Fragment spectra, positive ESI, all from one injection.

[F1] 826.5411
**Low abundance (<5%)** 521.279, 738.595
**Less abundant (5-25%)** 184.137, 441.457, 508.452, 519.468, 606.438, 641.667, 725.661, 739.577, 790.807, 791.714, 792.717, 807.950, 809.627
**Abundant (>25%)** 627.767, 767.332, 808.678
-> Best ion formula, uncertain: C41H81NO13P+. This ion alone may not settle the call. Much of the strong signal is not assigned to this ion. It comes off at 43.0 min.

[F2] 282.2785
**Low abundance (<5%)** 125.096 [C8H13O+], 156.138 [C9H18NO+]
**Less abundant (5-25%)** 95.085 [C7H11+], 97.101 [C7H13+], 100.075 [C5H10NO+], 109.101 [C8H13+], 111.117 [C8H15+], 114.091 [C6H12NO+], 121.101 [C9H13+], 128.107 [C7H14NO+], 135.117 [C10H15+], 139.112 [C9H15O+], 142.123 [C8H16NO+], 149.132 [C11H17+], 163.148
**Abundant (>25%)** 247.242 [C18H31+ (loss of H2O + NH3)], 265.252 [C18H33O+ (loss of NH3)], 282.279 [C18H36NO+ (precursor)]
-> A weak lead: FA 18:1 amide, C18H35NO, [M+H]+. Estimated probability 0.61. It comes off at 43.5 min.

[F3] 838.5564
**Less abundant (5-25%)** 402.224 [C16H37NO8P+], 499.371, 522.315, 561.347, 601.593 [C41H77O2+], 602.501 [C34H68NO7+], 620.474, 634.582, 688.572, 712.254, 763.071, 779.658, 782.649, 793.629, 795.591, 829.585
**Abundant (>25%)** 653.611 [C44H79NO2+•], 820.722
-> A weak lead: PS 40:5, C46H80NO10P, [M+H]+. A better scan would help confirm this. Estimated probability 0.68. It comes off at 43.2 min.

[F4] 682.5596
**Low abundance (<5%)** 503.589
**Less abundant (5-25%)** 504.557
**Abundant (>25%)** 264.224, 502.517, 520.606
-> Reads as inorganic or metal-containing ion. A better scan would help confirm this. Estimated probability 0.78. It comes off at 42.2 min.

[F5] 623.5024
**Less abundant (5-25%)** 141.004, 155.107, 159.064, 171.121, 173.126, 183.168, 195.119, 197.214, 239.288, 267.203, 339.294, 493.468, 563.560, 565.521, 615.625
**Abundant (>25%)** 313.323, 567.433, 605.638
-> Composition C41H67O4+; not identified further. A better scan would help confirm this. It comes off at 42.6 min.

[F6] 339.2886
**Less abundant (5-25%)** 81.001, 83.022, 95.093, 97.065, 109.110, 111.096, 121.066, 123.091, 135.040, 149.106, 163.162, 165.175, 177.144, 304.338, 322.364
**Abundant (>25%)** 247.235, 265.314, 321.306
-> Composition C21H39O3+; not identified further. A better scan would help confirm this. It comes off at 42.7 min.

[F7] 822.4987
**Low abundance (<5%)** 764.675
**Less abundant (5-25%)** 325.168 [C20H23NO3+•], 368.258 [C24H34NO2+], 369.238, 382.175 [C23H26O5+•], 383.183, 386.173 [C25H24NO3+], 387.209 [C30H27+], 604.386 [C34H54NO8+], 766.676, 805.574
**Abundant (>25%)** 586.372 [C34H52NO7+], 587.393 [C35H55O7+], 605.410, 767.606
-> Best ion formula, uncertain: C44H72NO13+. A better scan would help confirm this. Estimated probability 0.73. It comes off at 42.6 min.

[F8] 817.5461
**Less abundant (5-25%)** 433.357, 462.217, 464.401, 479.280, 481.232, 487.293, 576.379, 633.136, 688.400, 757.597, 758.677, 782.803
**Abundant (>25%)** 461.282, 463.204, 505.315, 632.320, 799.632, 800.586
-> Best ion formula, uncertain: C48H73N4O7+. This ion alone may not settle the call. It comes off at 42.5 min.

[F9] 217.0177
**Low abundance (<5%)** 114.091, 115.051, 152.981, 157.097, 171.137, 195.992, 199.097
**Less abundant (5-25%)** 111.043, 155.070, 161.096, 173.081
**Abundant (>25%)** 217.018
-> No annotation. It comes off at 42.7 min.

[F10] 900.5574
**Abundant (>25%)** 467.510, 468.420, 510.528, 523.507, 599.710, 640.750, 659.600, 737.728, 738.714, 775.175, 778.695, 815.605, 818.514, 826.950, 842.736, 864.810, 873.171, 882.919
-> Composition C47H83NO13P+; not identified further. This ion alone may not settle the call. It comes off at 43.4 min.

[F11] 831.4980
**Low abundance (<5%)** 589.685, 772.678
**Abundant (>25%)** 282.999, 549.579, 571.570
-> Probably PI 32:1, C41H77O13P, as [M+Na]+. A better scan would help confirm this. Estimated probability 0.87. It comes off at 42.9 min.

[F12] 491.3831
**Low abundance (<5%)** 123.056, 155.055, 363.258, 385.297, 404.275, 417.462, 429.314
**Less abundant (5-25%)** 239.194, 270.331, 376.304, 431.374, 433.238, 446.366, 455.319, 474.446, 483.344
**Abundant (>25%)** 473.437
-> Composition C29H51N2O4+; not identified further. A better scan would help confirm this. It comes off at 42.8 min.

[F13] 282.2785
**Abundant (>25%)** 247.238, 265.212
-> Best ion formula, uncertain: C18H36NO+. Much of the strong signal is not assigned to this ion. It comes off at 42.5 min.

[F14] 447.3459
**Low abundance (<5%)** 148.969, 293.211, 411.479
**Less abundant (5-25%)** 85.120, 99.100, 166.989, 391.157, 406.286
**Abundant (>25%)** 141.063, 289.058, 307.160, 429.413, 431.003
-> Best ion formula, uncertain: C28H47O4+. A better scan would help confirm this. Much of the strong signal is not assigned to this ion. It comes off at 43.3 min.

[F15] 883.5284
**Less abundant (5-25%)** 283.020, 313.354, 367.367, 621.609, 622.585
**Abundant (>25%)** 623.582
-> Composition C47H80O13P+; not identified further. A better scan would help confirm this. It comes off at 43.5 min.

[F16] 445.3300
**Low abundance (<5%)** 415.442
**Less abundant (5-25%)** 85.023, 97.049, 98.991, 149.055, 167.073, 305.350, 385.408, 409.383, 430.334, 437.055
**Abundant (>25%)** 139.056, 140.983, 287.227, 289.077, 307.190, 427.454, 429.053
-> Best ion formula, uncertain: C28H45O4+. Much of the strong signal is not assigned to this ion. It comes off at 43.2 min.

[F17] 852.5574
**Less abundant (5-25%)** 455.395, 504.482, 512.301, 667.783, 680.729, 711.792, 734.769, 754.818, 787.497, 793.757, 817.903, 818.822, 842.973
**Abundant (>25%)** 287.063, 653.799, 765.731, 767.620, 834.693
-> Best ion formula, uncertain: C43H83NO13P+. This ion alone may not settle the call. Much of the strong signal is not assigned to this ion. It comes off at 43.5 min.

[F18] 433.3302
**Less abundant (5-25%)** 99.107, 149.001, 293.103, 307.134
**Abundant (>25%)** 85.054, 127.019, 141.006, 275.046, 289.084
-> Best ion formula, uncertain: C27H45O4+. This spectrum alone may not be enough to confirm it. Much of the strong signal is not assigned to this ion. It comes off at 42.4 min.

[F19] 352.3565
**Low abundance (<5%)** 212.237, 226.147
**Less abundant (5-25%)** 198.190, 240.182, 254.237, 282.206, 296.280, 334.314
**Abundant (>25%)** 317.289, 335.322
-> Best ion formula, uncertain: C23H46NO+. A better scan would help confirm this. It comes off at 42.2 min.

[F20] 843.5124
**Low abundance (<5%)** 441.238
**Less abundant (5-25%)** 195.003 [C3H9NaO6P+], 361.271 [C21H38NaO3+], 487.222, 843.509 [C46H77NaO10P+ (precursor)]
**Abundant (>25%)** 120.966, 339.289 [C21H39O3+], 385.273 [C25H37O3+], 407.255, 459.248 [C21H41NaO7P+], 505.232
-> Best ion formula, uncertain: C46H77NaO10P+. It comes off at 42.2 min.

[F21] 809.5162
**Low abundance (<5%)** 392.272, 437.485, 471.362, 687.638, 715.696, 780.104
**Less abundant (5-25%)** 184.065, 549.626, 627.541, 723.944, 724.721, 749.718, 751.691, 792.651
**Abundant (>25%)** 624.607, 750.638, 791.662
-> Best ion formula, uncertain: C41H78O13P+. This ion alone may not settle the call. Much of the strong signal is not assigned to this ion. It comes off at 43.1 min.

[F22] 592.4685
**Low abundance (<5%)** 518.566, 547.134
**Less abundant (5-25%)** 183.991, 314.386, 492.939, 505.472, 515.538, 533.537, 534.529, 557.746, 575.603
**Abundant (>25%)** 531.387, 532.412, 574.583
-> Composition C32H67NO6P+; not identified further. A better scan would help confirm this. It comes off at 42.4 min.

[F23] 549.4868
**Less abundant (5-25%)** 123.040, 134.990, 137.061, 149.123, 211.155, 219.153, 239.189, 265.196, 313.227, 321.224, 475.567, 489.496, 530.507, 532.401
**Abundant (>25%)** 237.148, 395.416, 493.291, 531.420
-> Composition C35H65O4+; not identified further. A better scan would help confirm this. It comes off at 42.6 min.

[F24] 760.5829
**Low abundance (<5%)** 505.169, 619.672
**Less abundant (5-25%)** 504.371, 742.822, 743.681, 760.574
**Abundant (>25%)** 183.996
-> Best ion formula, uncertain: C42H83NO8P+. A better scan would help confirm this. It comes off at 42.7 min.

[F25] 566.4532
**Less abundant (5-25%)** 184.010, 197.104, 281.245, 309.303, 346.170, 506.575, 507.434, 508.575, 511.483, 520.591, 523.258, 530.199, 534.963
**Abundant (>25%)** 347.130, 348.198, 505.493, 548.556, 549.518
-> Composition C30H65NO6P+; not identified further. A better scan would help confirm this. Much of the strong signal is not assigned to this ion. It comes off at 42.7 min.

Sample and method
Organism: Homo sapiens
Acquired on: LTQ Orbitrap Velos
Sample metadata: treatment: mock infection; material: Calu-3 2B4 cells; time: 18 hours; method: lipidomics, positive mode
Data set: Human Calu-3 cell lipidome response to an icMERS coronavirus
